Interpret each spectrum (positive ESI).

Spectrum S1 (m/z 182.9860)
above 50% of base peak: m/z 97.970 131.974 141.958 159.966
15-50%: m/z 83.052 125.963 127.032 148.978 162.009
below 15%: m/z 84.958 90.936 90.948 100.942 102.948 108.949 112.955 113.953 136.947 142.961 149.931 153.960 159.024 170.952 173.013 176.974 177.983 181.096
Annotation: Likely inorganic or metal-containing ion. This scan alone may not settle the call. Elutes at 11.3 min.

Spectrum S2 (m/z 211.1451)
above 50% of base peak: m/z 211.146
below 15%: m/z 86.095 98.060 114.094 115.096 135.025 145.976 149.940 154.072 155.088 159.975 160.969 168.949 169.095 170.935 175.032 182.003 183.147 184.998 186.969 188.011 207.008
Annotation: Tentatively Cyclo(proline-leucine), CC(C)CC1NC(=O)C2CCCN2C1=O or a related isomer (C11H18N2O2, [M+H]+). Elutes at 11.4 min.

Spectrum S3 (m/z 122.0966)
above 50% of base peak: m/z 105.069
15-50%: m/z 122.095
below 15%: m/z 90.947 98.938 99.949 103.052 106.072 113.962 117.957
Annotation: Composition C8H12N+; not identified further. This scan alone may not settle the call. Elutes at 11.4 min.
Annotated peaks: 122.095 C8H12N+ precursor; 105.069 C8H9+ (loss of NH3)

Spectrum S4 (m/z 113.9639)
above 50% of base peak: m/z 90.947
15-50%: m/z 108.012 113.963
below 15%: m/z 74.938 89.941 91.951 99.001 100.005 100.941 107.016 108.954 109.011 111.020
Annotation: Likely inorganic or metal-containing ion. Elutes at 11.5 min.

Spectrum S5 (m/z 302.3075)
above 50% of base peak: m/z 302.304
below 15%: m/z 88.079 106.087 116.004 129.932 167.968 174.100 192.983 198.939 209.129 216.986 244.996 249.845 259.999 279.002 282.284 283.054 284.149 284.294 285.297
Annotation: Best ion formula, uncertain: C18H40NO2+. Elutes at 11.6 min.

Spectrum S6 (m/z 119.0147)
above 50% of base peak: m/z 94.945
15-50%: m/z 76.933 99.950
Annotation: Likely inorganic or metal-containing ion. Elutes at 11.6 min.

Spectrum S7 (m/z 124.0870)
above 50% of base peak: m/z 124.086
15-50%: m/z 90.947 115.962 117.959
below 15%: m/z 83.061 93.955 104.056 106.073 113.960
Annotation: Best ion formula, uncertain: C6H10N3+. This scan alone may not settle the call. Elutes at 11.7 min.

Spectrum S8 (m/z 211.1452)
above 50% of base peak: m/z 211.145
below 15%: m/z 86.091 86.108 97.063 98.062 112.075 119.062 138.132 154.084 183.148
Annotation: Composition C11H19N2O2+; not identified further. This scan alone may not settle the call. Elutes at 11.9 min.

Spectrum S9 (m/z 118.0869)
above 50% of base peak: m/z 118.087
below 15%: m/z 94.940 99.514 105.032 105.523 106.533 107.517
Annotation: Best ion formula, uncertain: C5H12NO2+. This scan alone may not settle the call. Elutes at 12.4 min.

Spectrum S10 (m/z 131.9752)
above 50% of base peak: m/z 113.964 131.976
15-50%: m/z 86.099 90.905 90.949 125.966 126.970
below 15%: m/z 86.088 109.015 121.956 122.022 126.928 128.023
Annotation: Probably not a sample metabolite as such: iron adduct ion, FeC2H6NO2+. This scan alone may not settle the call. Elutes at 12.6 min.

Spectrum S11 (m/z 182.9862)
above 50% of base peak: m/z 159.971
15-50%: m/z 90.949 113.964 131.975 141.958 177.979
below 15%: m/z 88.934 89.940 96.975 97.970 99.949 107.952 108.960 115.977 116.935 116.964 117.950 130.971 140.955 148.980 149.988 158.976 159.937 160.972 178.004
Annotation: Likely inorganic or metal-containing ion. Elutes at 12.6 min.

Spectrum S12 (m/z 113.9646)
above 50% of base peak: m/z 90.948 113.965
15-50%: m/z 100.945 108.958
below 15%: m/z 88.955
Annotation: Probably not a sample metabolite as such: iron adduct ion, FeC2H4NO+. Elutes at 12.6 min.

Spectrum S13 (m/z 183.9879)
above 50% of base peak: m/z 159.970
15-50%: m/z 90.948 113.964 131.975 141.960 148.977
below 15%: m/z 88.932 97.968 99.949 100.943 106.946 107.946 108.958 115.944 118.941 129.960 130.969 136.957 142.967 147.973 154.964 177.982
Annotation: Likely inorganic or metal-containing ion. Elutes at 12.7 min.

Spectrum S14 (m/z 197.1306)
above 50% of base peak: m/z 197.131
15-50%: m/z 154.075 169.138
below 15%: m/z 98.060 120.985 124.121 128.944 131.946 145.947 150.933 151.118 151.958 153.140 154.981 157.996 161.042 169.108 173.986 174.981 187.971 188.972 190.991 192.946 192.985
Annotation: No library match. No formula scored well. Neutral losses: CO2 to 153.140. Fragments with one fitting formula: 153.140 C9H17N2+. Elutes at 12.8 min.

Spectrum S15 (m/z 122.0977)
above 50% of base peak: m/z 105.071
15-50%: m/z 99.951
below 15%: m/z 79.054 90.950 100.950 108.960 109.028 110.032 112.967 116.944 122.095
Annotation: Composition C8H12N+; not identified further. This scan alone may not settle the call. Elutes at 12.8 min.

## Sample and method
Study organism: Escherichia coli
Instrument: maXis 4G
Preparation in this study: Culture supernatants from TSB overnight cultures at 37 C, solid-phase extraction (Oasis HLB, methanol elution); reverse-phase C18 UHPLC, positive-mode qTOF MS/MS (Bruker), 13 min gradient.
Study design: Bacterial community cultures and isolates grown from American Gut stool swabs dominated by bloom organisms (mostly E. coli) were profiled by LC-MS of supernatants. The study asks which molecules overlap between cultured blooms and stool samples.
Sample metadata: extract: solid-phase extraction, methanol eluate; medium: tryptic soy broth; material: culture supernatant
Project: AMG Bloom Attack
